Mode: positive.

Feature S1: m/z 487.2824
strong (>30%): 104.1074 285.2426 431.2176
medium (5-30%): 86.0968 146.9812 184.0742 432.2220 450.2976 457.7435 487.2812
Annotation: Tentative composition C25H44O7P+. This ion alone may not settle the call. Observed at 386 s.

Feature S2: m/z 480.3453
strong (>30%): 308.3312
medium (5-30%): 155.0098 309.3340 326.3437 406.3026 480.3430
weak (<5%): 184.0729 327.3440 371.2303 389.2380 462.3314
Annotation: Ranked ion formulas (unconfirmed): C24H51NO6P+ (score 0.80, explains 35%). If right, neutral C24H50NO6P, [M+H]+. If C24H51NO6P+: fragment formulas: 308.3312 C21H42N+, 155.0098 C3H8O5P+. Observed at 480 s.

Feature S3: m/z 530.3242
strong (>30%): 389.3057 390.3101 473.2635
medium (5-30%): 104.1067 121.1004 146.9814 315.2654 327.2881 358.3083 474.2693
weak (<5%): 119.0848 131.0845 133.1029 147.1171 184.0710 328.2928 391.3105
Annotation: Ion formula C27H49NO7P+; adduct and structure open. This scan alone may not settle the call. Observed at 436 s.

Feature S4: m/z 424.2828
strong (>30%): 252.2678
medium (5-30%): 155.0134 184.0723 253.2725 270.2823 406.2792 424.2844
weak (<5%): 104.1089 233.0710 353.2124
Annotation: Ion C20H43NO6P+, likely [M+H]+ of C20H42NO6P; structure open. Observed at 409 s.
Assigned peaks: m/z 424.2844 C20H43NO6P+ precursor; m/z 252.2678 C17H34N+

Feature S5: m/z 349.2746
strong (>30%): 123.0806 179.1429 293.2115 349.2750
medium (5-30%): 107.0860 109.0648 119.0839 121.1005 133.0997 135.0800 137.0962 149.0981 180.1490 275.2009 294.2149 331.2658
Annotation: Ion C22H37O3+, likely [M+H]+ of C22H36O3; structure open. Observed at 521 s.
Assigned peaks: m/z 349.2750 C22H37O3+ precursor; m/z 293.2115 C18H29O3+ (loss of C4H8); m/z 275.2009 C18H27O2+ (loss of C4H10O); m/z 179.1429 C12H19O+; m/z 137.0962 C9H13O+; m/z 135.0800 C9H11O+; m/z 123.0806 C8H11O+; m/z 121.1005 C9H13+; m/z 109.0648 C7H9O+; m/z 107.0860 C8H11+
Possible structures for C22H36O3 [M+H]+ (probability): CCCC=Cc1oc(CCCCCCCCCCC(=O)O)c(C)c1C 0.24; other 0.76

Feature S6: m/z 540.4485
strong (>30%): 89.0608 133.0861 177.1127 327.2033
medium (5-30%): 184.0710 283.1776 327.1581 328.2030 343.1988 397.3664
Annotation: Tentative composition C28H62NO8+. This scan alone may not settle the call. Observed at 512 s.
Assigned peaks: m/z 397.3664 C25H49O3+
Possible structures for C28H58O8 [M+NH4]+ (probability): CCCCCCCCCCCCCCOCCOCCOCCOCCOCCOCCOCCO 0.33; other 0.67

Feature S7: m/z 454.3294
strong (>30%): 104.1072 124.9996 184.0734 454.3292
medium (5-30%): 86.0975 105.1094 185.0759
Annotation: Probably LPC O-14:0, C22H48NO6P, as [M+H]+. Observed at 394 s.
Assigned peaks: m/z 454.3292 C22H49NO6P+ precursor; m/z 124.9996 C2H6O4P+; m/z 104.1072 C5H14NO+

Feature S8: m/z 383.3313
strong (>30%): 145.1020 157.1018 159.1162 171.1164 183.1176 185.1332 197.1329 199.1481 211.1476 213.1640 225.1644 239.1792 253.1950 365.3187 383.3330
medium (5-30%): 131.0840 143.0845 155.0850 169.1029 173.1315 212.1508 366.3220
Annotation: Ion formula C27H43O+; adduct and structure open. Likely class: Steroids and steroid derivatives. Observed at 498 s.
Assigned peaks: m/z 383.3330 C27H43O+ precursor; m/z 253.1950 C19H25+; m/z 239.1792 C18H23+; m/z 225.1644 C17H21+; m/z 213.1640 C16H21+; m/z 211.1476 C16H19+; m/z 199.1481 C15H19+; m/z 197.1329 C15H17+; m/z 185.1332 C14H17+; m/z 183.1176 C14H15+; m/z 171.1164 C13H15+; m/z 159.1162 C12H15+; m/z 157.1018 C12H13+; m/z 155.0850 C12H11+; m/z 145.1020 C11H13+
Possible structures (probability): CC(C)CCCC(C)C1CC=C2C3=C(CCC21C)C1(C)CCC(O)CC1=CC3 as [M+H]+ 0.08; CC(C)CCCC(C)C1CCC2C3C(O)C=C4CC(O)CCC4(C)C3CC(O)C12C as [M+H-2H2O]+ 0.06; other 0.86

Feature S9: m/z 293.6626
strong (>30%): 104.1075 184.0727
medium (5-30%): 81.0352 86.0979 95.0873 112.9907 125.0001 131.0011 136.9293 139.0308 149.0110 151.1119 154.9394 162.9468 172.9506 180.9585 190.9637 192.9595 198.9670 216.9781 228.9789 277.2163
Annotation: No annotation. Observed at 443 s.

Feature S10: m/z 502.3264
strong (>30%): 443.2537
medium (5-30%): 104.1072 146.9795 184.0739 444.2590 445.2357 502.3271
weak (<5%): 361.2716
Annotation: Ion C24H50NNaO6P+, likely [M+Na]+ of C24H50NO6P; structure open. Observed at 406 s.
Assigned peaks: m/z 502.3271 C24H50NNaO6P+ precursor; m/z 443.2537 C21H41NaO6P+ (loss of C3H9N); m/z 104.1072 C5H14NO+

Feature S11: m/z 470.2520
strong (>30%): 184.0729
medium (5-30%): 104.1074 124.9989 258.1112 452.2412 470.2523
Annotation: Tentatively the lipid LPC 12:1;O2 (C20H40NO9P, [M+H]+). Observed at 269 s.
Assigned peaks: m/z 470.2523 C20H41NO9P+ precursor; m/z 452.2412 C20H39NO8P+ (loss of H2O); m/z 258.1112 C8H21NO6P+; m/z 124.9989 C2H6O4P+; m/z 104.1074 C5H14NO+

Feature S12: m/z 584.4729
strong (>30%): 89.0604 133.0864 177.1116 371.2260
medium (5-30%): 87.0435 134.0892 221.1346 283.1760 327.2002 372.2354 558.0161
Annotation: Tentative composition C30H66NO9+. Observed at 510 s.
Assigned peaks: m/z 327.2002 C14H31O8+; m/z 283.1760 C12H27O7+; m/z 177.1116 C8H17O4+; m/z 133.0864 C6H13O3+; m/z 89.0604 C4H9O2+; m/z 87.0435 C4H7O2+
Possible structures for C30H62O9 [M+NH4]+ (probability): CCCCCCCCCCCCCCOCCOCCOCCOCCOCCOCCOCCOCCO 0.47; other 0.53

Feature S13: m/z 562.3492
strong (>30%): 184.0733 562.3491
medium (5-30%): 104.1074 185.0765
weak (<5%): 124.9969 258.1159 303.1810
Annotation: Probably PC 20:2, C28H52NO8P, as [M+H]+. Observed at 385 s.
Assigned peaks: m/z 562.3491 C28H53NO8P+ precursor; m/z 104.1074 C5H14NO+

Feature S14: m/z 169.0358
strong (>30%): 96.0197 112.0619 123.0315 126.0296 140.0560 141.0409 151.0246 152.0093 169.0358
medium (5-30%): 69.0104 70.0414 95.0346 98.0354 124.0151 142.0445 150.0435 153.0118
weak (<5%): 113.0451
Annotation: [M+H]+ of C5H4N4O3; best candidate, uncertain: Uric acid, O=c1[nH]c(=O)c2[nH]c(O)nc2[nH]1. Observed at 20 s.
Assigned peaks: m/z 169.0358 C5H5N4O3+ precursor; m/z 151.0246 C5H3N4O2+ (loss of H2O); m/z 141.0409 C4H5N4O2+ (loss of CO); m/z 126.0296 C4H4N3O2+ (loss of HNCO); m/z 124.0151 C4H2N3O2+ (loss of CH3NO); m/z 98.0354 C3H4N3O+ (loss of C2HNO2); m/z 96.0197 C3H2N3O+ (loss of C2H3NO2)
Possible structures for C5H4N4O3 [M+H]+ (probability): Uric acid, O=c1[nH]c(=O)c2[nH]c(O)nc2[nH]1 0.64; 2,4-dihydro-1H-pyrazolo[4,3-d]pyrimidine-3,5,7-trione, O=c1[nH]c(=O)c2[nH][nH]c(=O)c2[nH]1 0.04; other 0.32

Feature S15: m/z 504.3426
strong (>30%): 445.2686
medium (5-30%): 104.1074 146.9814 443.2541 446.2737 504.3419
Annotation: Tentatively the lipid LPC O-16:0 (C24H52NO6P, [M+Na]+). Observed at 432 s.
Assigned peaks: m/z 504.3419 C24H52NNaO6P+ precursor; m/z 445.2686 C21H43NaO6P+ (loss of C3H9N); m/z 146.9814 C2H5NaO4P+; m/z 104.1074 C5H14NO+

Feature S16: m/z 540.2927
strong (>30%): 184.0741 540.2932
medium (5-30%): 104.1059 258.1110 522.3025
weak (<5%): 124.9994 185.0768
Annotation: Ion C24H47NO10P+, likely [M+H]+ of C24H46NO10P; structure open. Observed at 295 s.
Assigned peaks: m/z 540.2932 C24H47NO10P+ precursor; m/z 258.1110 C8H21NO6P+; m/z 124.9994 C2H6O4P+

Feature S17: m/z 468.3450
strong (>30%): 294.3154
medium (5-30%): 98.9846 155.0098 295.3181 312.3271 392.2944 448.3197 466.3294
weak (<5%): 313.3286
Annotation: Probably LPE O-18:0, C23H50NO6P, as [M+H]+. Observed at 465 s.
Assigned peaks: m/z 312.3271 C20H42NO+; m/z 294.3154 C20H40N+; m/z 155.0098 C3H8O5P+; m/z 98.9846 H4O4P+

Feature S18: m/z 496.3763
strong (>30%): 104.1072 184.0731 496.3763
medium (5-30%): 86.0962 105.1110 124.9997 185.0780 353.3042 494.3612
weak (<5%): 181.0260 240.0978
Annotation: Probably LPC O-17:0, C25H54NO6P, as [M+H]+. Observed at 451 s.
Assigned peaks: m/z 496.3763 C25H55NO6P+ precursor; m/z 353.3042 C22H41O3+; m/z 181.0260 C5H10O5P+; m/z 124.9997 C2H6O4P+; m/z 104.1072 C5H14NO+; m/z 86.0962 C5H12N+

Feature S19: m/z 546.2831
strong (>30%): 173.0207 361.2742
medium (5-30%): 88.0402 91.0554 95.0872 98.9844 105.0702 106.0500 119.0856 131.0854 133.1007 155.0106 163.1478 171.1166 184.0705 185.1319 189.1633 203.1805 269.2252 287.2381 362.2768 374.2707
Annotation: Tentatively the lipid LPS 20:4 (C26H44NO9P, [M+H]+). Observed at 402 s.
Assigned peaks: m/z 361.2742 C23H37O3+; m/z 287.2381 C20H31O+; m/z 203.1805 C15H23+; m/z 189.1633 C14H21+; m/z 185.1319 C14H17+; m/z 173.0207 C3H10O6P+; m/z 171.1166 C13H15+; m/z 163.1478 C12H19+; m/z 155.0106 C3H8O5P+; m/z 133.1007 C10H13+; m/z 131.0854 C10H11+; m/z 119.0856 C9H11+; m/z 106.0500 C3H8NO3+; m/z 105.0702 C8H9+; m/z 98.9844 H4O4P+; m/z 88.0402 C3H6NO2+

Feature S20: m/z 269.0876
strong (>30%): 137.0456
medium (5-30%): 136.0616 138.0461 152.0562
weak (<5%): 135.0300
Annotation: [M+H]+ of C10H12N4O5, probably Inosine, O=c1nc[nH]c2c1ncn2C1OC(CO)C(O)C1O. Observed at 24 s.
Assigned peaks: m/z 152.0562 C4H10NO5+; m/z 137.0456 C5H5N4O+ (piece *n1cnc2c(=O)nc[nH]c21); m/z 135.0300 C5H3N4O+ (piece *n1cnc2c(=O)nc[nH]c21)
Possible structures for C10H12N4O5 [M+H]+ (probability): Inosine, O=c1nc[nH]c2c1ncn2C1OC(CO)C(O)C1O 0.89; other 0.11

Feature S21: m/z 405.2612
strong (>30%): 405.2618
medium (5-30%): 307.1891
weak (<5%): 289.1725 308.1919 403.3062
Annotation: Tentative composition C22H38NaO5+. Observed at 466 s.
Assigned peaks: m/z 405.2618 C22H38NaO5+ precursor; m/z 307.1891 C16H28NaO4+ (loss of C6H10O)

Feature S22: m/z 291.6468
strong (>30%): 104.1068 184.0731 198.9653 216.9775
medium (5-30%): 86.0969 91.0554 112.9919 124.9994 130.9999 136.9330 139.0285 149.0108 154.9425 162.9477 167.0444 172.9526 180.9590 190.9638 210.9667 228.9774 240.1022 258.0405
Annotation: Fragments with one fitting formula: 86.0969 C5H12N+. Observed at 411 s.

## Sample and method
Source given for the study: food metagenome
MS platform: maXis
Run details: setting: solid material, frozen; method: C18 reverse phase UHPLC, ESI positive, Bruker maXis impact HD; material: Snails_cooked_NS_as_to_cooking_method; extract: ethanol-water (19:1)
Study: GFOP - Food - Beverage - Data set 1
MassIVE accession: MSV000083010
